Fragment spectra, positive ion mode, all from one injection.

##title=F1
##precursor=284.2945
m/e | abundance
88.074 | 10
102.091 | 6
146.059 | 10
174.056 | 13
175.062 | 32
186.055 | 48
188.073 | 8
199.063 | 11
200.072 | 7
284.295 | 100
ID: Best ion formula, uncertain: C18H38NO+. It comes off at 9.2 min.

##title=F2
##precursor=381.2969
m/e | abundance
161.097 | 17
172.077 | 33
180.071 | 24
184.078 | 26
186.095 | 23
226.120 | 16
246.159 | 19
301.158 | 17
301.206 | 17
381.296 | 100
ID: The ion is C21H42NaO4+. This ion alone may not settle the call. Some main peaks are unassigned, so the spectrum may be mixed. It comes off at 9.2 min.

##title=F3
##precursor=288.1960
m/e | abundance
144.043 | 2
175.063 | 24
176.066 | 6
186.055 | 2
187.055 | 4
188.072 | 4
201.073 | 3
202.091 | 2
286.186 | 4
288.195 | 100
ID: The ion is C18H26NO2+. A better scan would help confirm this. It comes off at 9.3 min.

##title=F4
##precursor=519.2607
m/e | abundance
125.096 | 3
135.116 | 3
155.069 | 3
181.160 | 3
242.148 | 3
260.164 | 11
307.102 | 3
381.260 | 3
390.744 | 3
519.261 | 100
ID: Unassigned. It comes off at 9.4 min.

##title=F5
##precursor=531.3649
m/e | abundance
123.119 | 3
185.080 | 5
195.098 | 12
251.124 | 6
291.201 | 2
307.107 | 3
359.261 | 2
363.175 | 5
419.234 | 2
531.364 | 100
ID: Best ion formula, uncertain: C30H52NaO6+. It comes off at 9.4 min.

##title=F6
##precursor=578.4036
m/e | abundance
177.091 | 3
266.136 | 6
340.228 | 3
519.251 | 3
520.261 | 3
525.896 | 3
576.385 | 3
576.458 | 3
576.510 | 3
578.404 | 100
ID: No annotation. It comes off at 9.4 min.

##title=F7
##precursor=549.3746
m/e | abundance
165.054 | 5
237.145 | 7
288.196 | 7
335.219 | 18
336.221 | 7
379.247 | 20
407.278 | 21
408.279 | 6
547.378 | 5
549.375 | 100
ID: Not annotated. It comes off at 9.6 min.

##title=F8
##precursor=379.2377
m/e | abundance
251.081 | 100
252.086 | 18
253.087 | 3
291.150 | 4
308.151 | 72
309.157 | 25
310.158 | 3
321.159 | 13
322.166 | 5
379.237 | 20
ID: [M+H]+ of C24H30N2O2; best candidate, uncertain: 1,4-bis(pentylamino)anthracene-9,10-dione, CCCCCNc1ccc(NCCCCC)c2c1C(=O)c1ccccc1C2=O. Class: Anthracenes. It comes off at 9.6 min.
Peaks:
  m/z 379.237 precursor
  m/z 321.159 C20H21N2O2+
  m/z 308.151 C19H20N2O2+•
  m/z 291.150 C19H19N2O+
  m/z 251.081 C15H11N2O2+
Candidates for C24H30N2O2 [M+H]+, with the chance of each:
  1,4-bis(pentylamino)anthracene-9,10-dione, CCCCCNc1ccc(NCCCCC)c2c1C(=O)c1ccccc1C2=O: 0.51
  1,4-bis(3-methylbutylamino)anthracene-9,10-dione, CC(C)CCNc1ccc(NCCC(C)C)c2c1C(=O)c1ccccc1C2=O: 0.10
  none of these: 0.39

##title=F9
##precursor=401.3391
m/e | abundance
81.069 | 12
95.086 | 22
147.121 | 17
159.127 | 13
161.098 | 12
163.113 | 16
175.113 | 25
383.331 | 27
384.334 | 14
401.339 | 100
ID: Best ion formula, uncertain: C27H45O2+. It comes off at 9.6 min.

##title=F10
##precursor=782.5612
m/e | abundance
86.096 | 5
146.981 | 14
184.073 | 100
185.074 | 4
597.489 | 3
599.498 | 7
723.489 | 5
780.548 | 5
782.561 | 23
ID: Best ion formula, uncertain: C42H82NNaO8P+. It comes off at 9.6 min.
Peaks:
  m/z 782.561 precursor
  m/z 723.489 C39H73NaO8P+
  m/z 146.981 C2H5NaO4P+
  m/z 86.096 C5H12N+

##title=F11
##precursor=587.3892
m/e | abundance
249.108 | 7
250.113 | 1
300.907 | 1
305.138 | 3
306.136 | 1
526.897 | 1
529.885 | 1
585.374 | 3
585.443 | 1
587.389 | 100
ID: Best ion formula, uncertain: C33H56NaO7+. A better scan would help confirm this. It comes off at 9.7 min.

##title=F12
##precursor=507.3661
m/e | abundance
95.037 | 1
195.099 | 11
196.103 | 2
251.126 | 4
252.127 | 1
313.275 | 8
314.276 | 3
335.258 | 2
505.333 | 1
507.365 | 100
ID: Best ion formula, uncertain: C28H52NaO6+. It comes off at 9.7 min.
Peaks:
  m/z 507.365 precursor
  m/z 335.258 C21H35O3+
  m/z 313.275 C19H37O3+
  m/z 251.126 C12H20NaO4+
  m/z 195.099 C9H16NaO3+

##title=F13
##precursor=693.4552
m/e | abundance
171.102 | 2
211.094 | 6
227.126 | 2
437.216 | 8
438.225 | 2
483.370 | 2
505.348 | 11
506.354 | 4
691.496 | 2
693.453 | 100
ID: Best ion formula, uncertain: C37H66NaO10+. It comes off at 9.7 min.
Peaks:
  m/z 693.453 precursor
  m/z 505.348 C28H50NaO6+
  m/z 483.370 C28H51O6+
  m/z 437.216 C21H34NaO8+
  m/z 211.094 C9H16NaO4+
  m/z 171.102 C9H15O3+

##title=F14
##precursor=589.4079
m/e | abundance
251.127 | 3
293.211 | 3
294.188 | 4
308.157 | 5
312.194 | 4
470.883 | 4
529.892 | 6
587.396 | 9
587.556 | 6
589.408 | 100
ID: Best ion formula, uncertain: C35H57O7+. A better scan would help confirm this. It comes off at 9.7 min.

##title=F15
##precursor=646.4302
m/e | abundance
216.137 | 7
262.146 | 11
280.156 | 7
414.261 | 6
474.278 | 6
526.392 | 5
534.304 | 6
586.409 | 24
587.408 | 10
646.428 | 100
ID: Best ion formula, uncertain: C35H61NNaO8+. It comes off at 9.8 min.
Peaks:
  m/z 646.428 precursor
  m/z 534.304 C27H45NNaO8+
  m/z 526.392 C33H52NO4+
  m/z 414.261 C23H37NNaO4+

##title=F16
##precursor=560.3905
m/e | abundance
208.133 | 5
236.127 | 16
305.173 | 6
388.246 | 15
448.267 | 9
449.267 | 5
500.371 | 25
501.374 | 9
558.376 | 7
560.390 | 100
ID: Likely formula C31H55NO6 ([M+Na]+, ion C31H55NNaO6+). It comes off at 9.8 min.
Peaks:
  m/z 560.390 precursor
  m/z 500.371 C29H51NNaO4+
  m/z 448.267 C23H39NNaO6+
  m/z 388.246 C21H35NNaO4+
  m/z 236.127 C13H18NO3+
  m/z 208.133 C12H18NO2+

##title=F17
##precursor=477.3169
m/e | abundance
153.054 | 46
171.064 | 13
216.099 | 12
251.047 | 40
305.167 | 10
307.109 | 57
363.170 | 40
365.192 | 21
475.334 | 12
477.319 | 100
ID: Best ion formula, uncertain: C26H46NaO6+. A better scan would help confirm this. It comes off at 9.8 min.

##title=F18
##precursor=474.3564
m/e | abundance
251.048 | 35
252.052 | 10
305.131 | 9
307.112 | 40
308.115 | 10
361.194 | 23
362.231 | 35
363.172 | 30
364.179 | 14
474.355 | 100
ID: Best ion formula, uncertain: C29H48NO4+. A better scan would help confirm this. It comes off at 9.8 min.

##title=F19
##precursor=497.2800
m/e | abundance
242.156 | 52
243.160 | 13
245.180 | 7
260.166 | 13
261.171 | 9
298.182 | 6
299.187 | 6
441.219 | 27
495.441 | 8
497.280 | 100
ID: Likely formula C24H40N4O5S ([M+H]+, ion C24H41N4O5S+). A better scan would help confirm this. It comes off at 9.9 min.
Peaks:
  m/z 497.280 precursor
  m/z 441.219 C20H33N4O5S+
  m/z 299.187 C17H23N4O+
  m/z 298.182 C16H28NO2S+
  m/z 245.180 C11H25N4S+
Candidates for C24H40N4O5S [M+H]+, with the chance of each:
  Cc1c(C)c(S(=O)(=O)NC(N)=NCCCC(N)C(=O)OC(C)(C)C)c(C)c2c1OC(C)(C)CC2: 0.34
  none of these: 0.66

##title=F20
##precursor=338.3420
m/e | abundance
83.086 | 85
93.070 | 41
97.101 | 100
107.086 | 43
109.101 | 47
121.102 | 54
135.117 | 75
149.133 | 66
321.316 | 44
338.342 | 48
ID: Likely formula C22H43NO ([M+H]+, ion C22H44NO+). Class: Fatty Acyls. It comes off at 10.0 min.
Peaks:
  m/z 338.342 precursor
  m/z 321.316 C22H41O+
  m/z 149.133 C11H17+
  m/z 135.117 C10H15+
  m/z 121.102 C9H13+
  m/z 109.101 C8H13+
  m/z 107.086 C8H11+
  m/z 97.101 C7H13+
  m/z 93.070 C7H9+
  m/z 83.086 C6H11+

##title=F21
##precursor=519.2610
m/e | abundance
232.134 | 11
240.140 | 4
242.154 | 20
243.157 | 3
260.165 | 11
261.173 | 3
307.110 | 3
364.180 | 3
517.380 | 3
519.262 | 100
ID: Best ion formula, uncertain: C24H40N4NaO5S+. This ion alone may not settle the call. It comes off at 10.0 min.
Peaks:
  m/z 519.262 precursor
  m/z 260.165 C16H22NO2+
  m/z 232.134 C14H18NO2+

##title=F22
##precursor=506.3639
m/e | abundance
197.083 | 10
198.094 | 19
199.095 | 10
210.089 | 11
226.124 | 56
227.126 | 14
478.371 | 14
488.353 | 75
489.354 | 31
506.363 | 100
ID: Mass differences fit H2O to 488.353, CO to 478.371. It comes off at 10.1 min.

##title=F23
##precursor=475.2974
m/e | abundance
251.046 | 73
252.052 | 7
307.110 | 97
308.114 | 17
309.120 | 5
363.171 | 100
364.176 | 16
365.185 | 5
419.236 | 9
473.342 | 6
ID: Likely formula C28H43O4P ([M+H]+, ion C28H44O4P+). Class: Organic phosphoric acids and derivatives. It comes off at 10.1 min.
Peaks:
  m/z 419.236 C24H36O4P+
  m/z 363.171 C20H28O4P+
  m/z 307.110 C16H20O4P+
  m/z 251.046 C12H12O4P+
Candidates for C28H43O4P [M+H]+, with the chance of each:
  bis(2,4-ditert-butylphenyl) hydrogen phosphate, CC(C)(C)c1ccc(OP(=O)(O)Oc2ccc(C(C)(C)C)cc2C(C)(C)C)c(C(C)(C)C)c1: 0.30
  bis(2,6-ditert-butylphenyl) hydrogen phosphate, CC(C)(C)c1cccc(C(C)(C)C)c1OP(=O)(O)Oc1c(C(C)(C)C)cccc1C(C)(C)C: 0.07
  CC(C)(C)CC(C)(C)c1ccc(OP(=O)(O)Oc2ccc(C(C)(C)CC(C)(C)C)cc2)cc1: 0.04
  bis(3,5-ditert-butylphenyl) hydrogen phosphate, CC(C)(C)c1cc(OP(=O)(O)Oc2cc(C(C)(C)C)cc(C(C)(C)C)c2)cc(C(C)(C)C)c1: 0.03
  none of these: 0.56

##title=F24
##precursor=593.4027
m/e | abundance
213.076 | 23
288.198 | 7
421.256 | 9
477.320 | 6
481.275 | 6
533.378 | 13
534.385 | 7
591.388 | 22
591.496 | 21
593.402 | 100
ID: Best ion formula, uncertain: C32H58NaO8+. It comes off at 10.2 min.
Peaks:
  m/z 593.402 precursor
  m/z 533.378 C30H54NaO6+
  m/z 481.275 C24H42NaO8+
  m/z 477.320 C26H46NaO6+
  m/z 421.256 C22H38NaO6+
  m/z 213.076 C10H13O5+
Candidates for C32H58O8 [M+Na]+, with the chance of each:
  tris(2-ethylhexyl) 2-acetyloxypropane-1,2,3-tricarboxylate, CCCCC(CC)COC(=O)CC(CC(=O)OCC(CC)CCCC)(OC(C)=O)C(=O)OCC(CC)CCCC: 0.45
  none of these: 0.55

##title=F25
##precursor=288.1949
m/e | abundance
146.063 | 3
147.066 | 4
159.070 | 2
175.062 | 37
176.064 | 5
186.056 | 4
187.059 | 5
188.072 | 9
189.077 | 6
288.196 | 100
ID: The ion is C18H26NO2+. A better scan would help confirm this. It comes off at 10.2 min.
Peaks:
  m/z 288.196 precursor
  m/z 175.062 C10H9NO2+•

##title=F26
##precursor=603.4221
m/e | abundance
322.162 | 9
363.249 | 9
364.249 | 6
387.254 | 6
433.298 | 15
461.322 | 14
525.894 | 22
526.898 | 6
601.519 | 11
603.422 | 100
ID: Best ion formula, uncertain: C36H59O7+. A better scan would help confirm this. It comes off at 10.2 min.

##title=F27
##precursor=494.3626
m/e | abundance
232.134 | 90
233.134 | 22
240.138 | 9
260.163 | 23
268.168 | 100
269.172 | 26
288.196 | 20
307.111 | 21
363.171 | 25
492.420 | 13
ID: Tentative formulas, best first: C32H48NO3+ 0.51. The first would be C32H47NO3 as [M+H]+. If C32H48NO3+: fragments: 288.196 C18H26NO2+, 268.168 C18H22NO+, 260.163 C16H22NO2+, 240.138 C16H18NO+, 232.134 C14H18NO2+. It comes off at 10.2 min.

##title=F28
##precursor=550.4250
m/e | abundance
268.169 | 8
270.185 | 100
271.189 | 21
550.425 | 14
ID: Best ion formula, uncertain: C36H56NO3+. It comes off at 10.3 min.
Peaks:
  m/z 550.425 precursor
  m/z 270.185 C18H24NO+
  m/z 268.169 C18H22NO+
Candidates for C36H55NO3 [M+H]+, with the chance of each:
  CCCCCC=CCC=CCCCCCCCC(=O)OCCCCCCCCCc1cc(=O)c2ccccc2[nH]1 (in silico): 0.11
  none of these: 0.89

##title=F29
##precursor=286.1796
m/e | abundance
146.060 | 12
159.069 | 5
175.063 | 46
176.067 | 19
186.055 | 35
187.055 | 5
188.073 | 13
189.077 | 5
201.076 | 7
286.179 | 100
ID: Likely formula C18H23NO2 ([M+H]+, ion C18H24NO2+). A better scan would help confirm this. It comes off at 10.4 min.
Peaks:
  m/z 286.179 precursor
  m/z 186.055 C11H8NO2+
  m/z 175.063 C10H9NO2+•
  m/z 146.060 C9H8NO+
Candidates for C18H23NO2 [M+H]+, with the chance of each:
  1-hydroxy-2-(non-1-en-1-yl)quinolin-4-one, CCCCCCCC=Cc1cc(=O)c2ccccc2n1O: 0.12
  3-(3-cyclohexylpropyl)-4-hydroxy-1H-quinolin-2-one, O=c1[nH]c2ccccc2c(O)c1CCCC1CCCCC1: 0.03
  1-hydroxy-2-[(E)-non-2-enyl]quinolin-4-one, CCCCCCC=CCc1cc(=O)c2ccccc2n1O: 0.03
  none of these: 0.82

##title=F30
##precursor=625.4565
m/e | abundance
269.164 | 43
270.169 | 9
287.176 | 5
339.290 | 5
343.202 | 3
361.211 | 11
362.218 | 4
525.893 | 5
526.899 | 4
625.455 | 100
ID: Tentative formulas, best first: C38H61N2O5+ 0.15. It comes off at 10.4 min.

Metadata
Species: Pseudomonas aeruginosa
Acquired on: impact
This injection: setting: static 24-well plate, 37 C; strain: PAO1; porcine gastric mucin % w/v: 0.5; time: 72 h; medium: Winstanley artificial sputum medium
Project: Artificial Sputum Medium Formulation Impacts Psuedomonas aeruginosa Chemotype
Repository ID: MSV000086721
